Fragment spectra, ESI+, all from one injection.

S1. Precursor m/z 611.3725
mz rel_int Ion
499.245 100 C32H36O3P+
555.308 28 C36H44O3P+
443.182 11 C28H28O3P+
611.373 2 precursor
Tentative composition C40H52O3P+. Class: Benzene and substituted derivatives. Estimated probability 0.66. It comes off at 49.2 min.
Candidates for C40H51O3P [M+H]+, with the chance of each: CC(C)(C)c1ccc(OP(Oc2ccc(-c3ccccc3)cc2)Oc2ccc(C(C)(C)C)cc2C(C)(C)C)c(C(C)(C)C)c1 (in silico) (0.10); other (0.90)

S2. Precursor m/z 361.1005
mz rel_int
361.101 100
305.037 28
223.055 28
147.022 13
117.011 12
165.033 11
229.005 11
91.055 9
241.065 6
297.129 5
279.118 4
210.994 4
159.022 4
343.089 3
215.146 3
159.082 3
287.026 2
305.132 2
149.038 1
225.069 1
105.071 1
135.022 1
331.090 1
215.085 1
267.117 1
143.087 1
Probably not a sample metabolite as such: calcium adduct ion, CaC17H21O6+. Estimated probability 0.58. It comes off at 50.9 min.

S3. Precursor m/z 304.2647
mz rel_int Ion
304.264 100 precursor
149.133 5
121.103 4 C9H13+
95.087 4 C7H11+
109.102 3 C8H13+
156.891 2
148.033 2
177.164 2
145.889 2
270.956 2
Probably FA 18:1 amide, C18H35NO, as [M+Na]+. Another ion of the same compound would help confirm this. Estimated probability 0.88. It comes off at 50.0 min.

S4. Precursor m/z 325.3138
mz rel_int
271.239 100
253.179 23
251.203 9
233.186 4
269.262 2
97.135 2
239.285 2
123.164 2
Ion formula C21H41O2+; adduct and structure open. This scan alone may not settle the call. Much of the strong signal is not assigned to this ion. It comes off at 49.9 min.

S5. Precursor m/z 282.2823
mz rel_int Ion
282.282 100 precursor
247.245 40 C18H31+
265.256 32 C18H33O+
97.102 27 C7H13+
114.093 19 C6H12NO+
111.118 17 C8H15+
135.118 16 C10H15+
95.087 15 C7H11+
128.108 15 C7H14NO+
149.134 15 C11H17+
109.102 12 C8H13+
100.077 12 C5H10NO+
121.102 11 C9H13+
142.124 10 C8H16NO+
163.150 9
111.082 9 C7H11O+
125.097 8 C8H13O+
97.066 7 C6H9O+
156.140 7 C9H18NO+
139.113 7 C9H15O+
123.118 7 C9H15+
177.166 7
153.129 6 C10H17O+
170.156 6 C10H20NO+
107.087 6 C8H11+
184.171 5 C11H22NO+
191.181 5
125.134 5 C9H17+
A weak lead: FA 18:1 amide, C18H35NO, [M+H]+. Estimated probability 0.53. It comes off at 50.1 min.

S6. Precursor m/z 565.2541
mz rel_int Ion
509.190 100 C25H35O7P2+
223.054 75
279.117 71
565.254 64 precursor
453.128 53 C21H27O7P2+
271.208 48 C19H27O+
215.145 43 C15H19O+
377.095 22 C15H23O7P2+
335.181 19
159.082 17 C11H11O+
241.065 12
397.063 11 C17H19O7P2+
282.281 10
310.314 10
297.128 9
243.177 8 C17H23O+
193.042 7
213.166 6 C16H21+
175.017 5 C6H8O4P+
197.134 4
327.341 4
231.080 4
321.030 4
147.119 3
121.102 3
299.309 3
281.298 3
241.200 2
Tentative composition C29H43O7P2+. Estimated probability 0.58. It comes off at 50.9 min.

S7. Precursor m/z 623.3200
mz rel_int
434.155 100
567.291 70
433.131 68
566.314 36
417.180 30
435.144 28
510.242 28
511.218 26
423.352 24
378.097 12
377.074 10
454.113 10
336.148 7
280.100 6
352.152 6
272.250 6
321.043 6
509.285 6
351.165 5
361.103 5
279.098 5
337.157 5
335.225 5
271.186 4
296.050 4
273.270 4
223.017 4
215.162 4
Tentative composition C33H51O7P2+. The selected precursor is its M+2 isotope peak. It comes off at 50.1 min.

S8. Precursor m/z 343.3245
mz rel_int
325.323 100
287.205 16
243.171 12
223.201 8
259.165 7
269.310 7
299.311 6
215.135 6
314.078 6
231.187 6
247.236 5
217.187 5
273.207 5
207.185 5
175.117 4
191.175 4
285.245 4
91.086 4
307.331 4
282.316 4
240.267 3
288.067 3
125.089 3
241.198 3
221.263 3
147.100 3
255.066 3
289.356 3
Tentative composition C21H43O3+. This scan alone may not settle the call. Much of the strong signal is not assigned to this ion. It comes off at 50.0 min.

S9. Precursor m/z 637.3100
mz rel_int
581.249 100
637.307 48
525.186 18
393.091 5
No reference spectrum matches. Candidate ion formulas, none certain: C29H49O15+ (score 0.35, explains 100%). Precursor loses C4H8 to 581.249. It comes off at 50.1 min.

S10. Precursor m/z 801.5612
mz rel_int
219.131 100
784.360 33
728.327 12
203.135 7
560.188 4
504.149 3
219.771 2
Tentative composition C48H73N4O6+. Another ion of the same compound would help confirm this. Much of the strong signal is not assigned to this ion. It comes off at 51.2 min.

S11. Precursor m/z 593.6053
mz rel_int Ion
282.267 100
312.322 90
309.321 27 C21H41O+
327.338 8 C20H43N2O+
575.596 7 C38H75N2O+
310.281 6
265.237 4
247.268 3
Tentative composition C38H77N2O2+. This scan alone may not settle the call. Estimated probability 0.68. It comes off at 51.1 min.
Candidates for C38H76N2O2 [M+H]+, with the chance of each: CCCCCCCCCCCCCCCCCC(=O)NCCNC(=O)CCCCCCCCCCCCCCCCC (0.16); other (0.84)

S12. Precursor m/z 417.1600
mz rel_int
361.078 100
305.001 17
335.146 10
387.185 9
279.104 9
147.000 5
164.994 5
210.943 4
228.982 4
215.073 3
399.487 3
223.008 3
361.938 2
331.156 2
Ion formula C19H31O6P2+; adduct and structure open. This scan alone may not settle the call. Much of the strong signal is not assigned to this ion. It comes off at 50.3 min.

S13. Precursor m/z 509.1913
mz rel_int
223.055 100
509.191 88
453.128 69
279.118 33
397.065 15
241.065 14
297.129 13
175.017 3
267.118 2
Likely metal adduct ion. Estimated probability 0.66. It comes off at 49.1 min.

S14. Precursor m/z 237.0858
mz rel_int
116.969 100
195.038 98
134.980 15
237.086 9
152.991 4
Probably not a sample metabolite as such: calcium adduct ion, CaC8H21O3S+. Estimated probability 0.93. It comes off at 50.0 min.

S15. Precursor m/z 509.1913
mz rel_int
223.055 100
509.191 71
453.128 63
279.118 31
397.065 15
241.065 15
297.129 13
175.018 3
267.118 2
Likely metal adduct ion. Estimated probability 0.66. It comes off at 50.3 min.

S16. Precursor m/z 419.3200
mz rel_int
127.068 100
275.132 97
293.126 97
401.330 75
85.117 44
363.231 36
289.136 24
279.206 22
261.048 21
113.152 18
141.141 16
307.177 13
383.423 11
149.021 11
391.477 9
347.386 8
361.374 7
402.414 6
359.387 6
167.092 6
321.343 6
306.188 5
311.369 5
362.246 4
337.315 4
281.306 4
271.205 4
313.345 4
Tentative composition C26H43O4+. This scan alone may not settle the call. Much of the strong signal is not assigned to this ion. It comes off at 49.8 min.

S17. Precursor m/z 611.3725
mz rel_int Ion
499.245 100 C32H36O3P+
555.308 24 C36H44O3P+
443.182 14 C28H28O3P+
Tentative composition C40H52O3P+. Class: Benzene and substituted derivatives. Estimated probability 0.66. It comes off at 50.3 min.
Candidates for C40H51O3P [M+H]+, with the chance of each: CC(C)(C)c1ccc(OP(Oc2ccc(-c3ccccc3)cc2)Oc2ccc(C(C)(C)C)cc2C(C)(C)C)c(C(C)(C)C)c1 (in silico) (0.10); other (0.90)

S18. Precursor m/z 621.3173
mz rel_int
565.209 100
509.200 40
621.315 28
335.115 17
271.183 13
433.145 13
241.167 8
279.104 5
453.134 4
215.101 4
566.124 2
Ion formula C33H51O7P2+; adduct and structure open. This scan alone may not settle the call. Much of the strong signal is not assigned to this ion. It comes off at 49.9 min.

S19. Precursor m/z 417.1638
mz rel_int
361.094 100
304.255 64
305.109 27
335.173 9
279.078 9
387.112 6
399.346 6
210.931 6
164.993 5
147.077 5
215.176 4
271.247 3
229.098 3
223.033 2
Ion formula C19H31O6P2+; adduct and structure open. This scan alone may not settle the call. It comes off at 49.1 min.

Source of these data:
Sample origin: Mus musculus
Acquired on: LTQ Orbitrap Velos
Preparation in this study: Lipid extraction from about 2x10^5 dendritic cells; LC-MS in positive ion mode on an LTQ Orbitrap Velos.
Sample: method: lipidomics, positive mode, LTQ Orbitrap Velos; material: dendritic cells; treatment: West Nile virus wild type (WNV-NY); time: 12 h
Title: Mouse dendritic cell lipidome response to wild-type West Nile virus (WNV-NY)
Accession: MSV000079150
